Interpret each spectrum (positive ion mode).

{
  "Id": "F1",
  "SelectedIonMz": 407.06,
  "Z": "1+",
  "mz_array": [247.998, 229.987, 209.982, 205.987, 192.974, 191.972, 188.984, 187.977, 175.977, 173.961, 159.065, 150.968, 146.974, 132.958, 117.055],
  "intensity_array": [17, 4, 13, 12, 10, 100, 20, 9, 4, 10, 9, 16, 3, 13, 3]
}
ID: Reads as inorganic or metal-containing ion. Estimated probability 0.80. Elutes at 1.3 min.

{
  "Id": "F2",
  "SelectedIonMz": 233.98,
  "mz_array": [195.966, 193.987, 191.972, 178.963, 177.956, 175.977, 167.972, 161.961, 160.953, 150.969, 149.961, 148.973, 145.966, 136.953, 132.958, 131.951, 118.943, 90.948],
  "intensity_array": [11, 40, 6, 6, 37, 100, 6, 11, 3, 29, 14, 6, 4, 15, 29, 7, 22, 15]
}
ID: Reads as inorganic or metal-containing ion. Estimated probability 0.80. Elutes at 1.3 min.

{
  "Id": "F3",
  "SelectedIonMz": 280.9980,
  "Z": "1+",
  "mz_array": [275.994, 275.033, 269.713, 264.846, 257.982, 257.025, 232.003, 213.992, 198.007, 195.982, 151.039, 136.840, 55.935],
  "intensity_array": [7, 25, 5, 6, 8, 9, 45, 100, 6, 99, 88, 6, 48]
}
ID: Reads as iron adduct ion (FeC11H10N2O2Na+). Estimated probability 0.76. Elutes at 1.5 min.

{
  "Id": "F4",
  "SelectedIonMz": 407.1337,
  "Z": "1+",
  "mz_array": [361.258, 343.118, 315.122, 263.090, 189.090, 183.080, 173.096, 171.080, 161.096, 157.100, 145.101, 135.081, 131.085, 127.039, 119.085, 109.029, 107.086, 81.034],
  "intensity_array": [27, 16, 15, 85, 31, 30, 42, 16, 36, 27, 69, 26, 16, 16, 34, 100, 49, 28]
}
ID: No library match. No confident formula. Fragments with one fitting formula: 145.101 C11H13+, 131.085 C10H11+, 119.085 C9H11+, 109.029 C6H5O2+, 107.086 C8H11+, 81.034 C5H5O+. Elutes at 1.4 min.

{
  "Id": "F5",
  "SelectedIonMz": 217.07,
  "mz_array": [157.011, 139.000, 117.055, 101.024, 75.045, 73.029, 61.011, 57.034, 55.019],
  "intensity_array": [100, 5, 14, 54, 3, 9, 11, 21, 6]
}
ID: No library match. No confident formula. Fragments with one fitting formula: 117.055 C5H9O3+, 101.024 C4H5O3+, 73.029 C3H5O2+, 57.034 C3H5O+, 55.019 C3H3O+. Elutes at 1.2 min.

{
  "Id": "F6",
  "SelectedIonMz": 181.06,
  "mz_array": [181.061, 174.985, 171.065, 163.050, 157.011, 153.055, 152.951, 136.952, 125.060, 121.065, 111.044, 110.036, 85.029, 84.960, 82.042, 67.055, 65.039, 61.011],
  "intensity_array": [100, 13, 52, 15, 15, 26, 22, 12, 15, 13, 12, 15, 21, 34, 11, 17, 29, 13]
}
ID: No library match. No confident formula. Fragments with one fitting formula: 85.029 C4H5O2+, 67.055 C5H7+, 65.039 C5H5+. Elutes at 1.3 min.

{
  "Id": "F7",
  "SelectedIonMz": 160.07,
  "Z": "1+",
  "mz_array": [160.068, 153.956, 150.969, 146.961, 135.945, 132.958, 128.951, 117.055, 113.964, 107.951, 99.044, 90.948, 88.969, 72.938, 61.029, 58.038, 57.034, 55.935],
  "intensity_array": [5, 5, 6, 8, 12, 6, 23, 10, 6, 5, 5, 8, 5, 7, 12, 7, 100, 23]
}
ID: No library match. No confident formula. Fragments with one fitting formula: 117.055 C5H9O3+, 61.029 C2H5O2+. Elutes at 1.2 min.

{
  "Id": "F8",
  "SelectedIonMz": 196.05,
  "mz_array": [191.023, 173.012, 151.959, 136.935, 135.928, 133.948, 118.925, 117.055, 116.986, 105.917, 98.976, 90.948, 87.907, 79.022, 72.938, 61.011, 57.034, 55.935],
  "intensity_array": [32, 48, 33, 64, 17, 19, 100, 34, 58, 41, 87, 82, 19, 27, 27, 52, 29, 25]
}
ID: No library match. No confident formula. Fragments with one fitting formula: 117.055 C5H9O3+, 57.034 C3H5O+. Elutes at 1.2 min.

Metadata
Sample origin: Euphorbiaceae
Instrument: Q-Exactive Plus
Preparation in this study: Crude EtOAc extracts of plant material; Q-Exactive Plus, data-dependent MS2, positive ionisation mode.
Method: Q-Exactive Plus, ddMS2, positive mode
Extract: ethyl acetate
Material: plant crude extract
Setting: New Caledonia
Dataset: New Caledonian Euphorbiaceae part1
Tags: euphorbiaceae, new-caledonia
Repository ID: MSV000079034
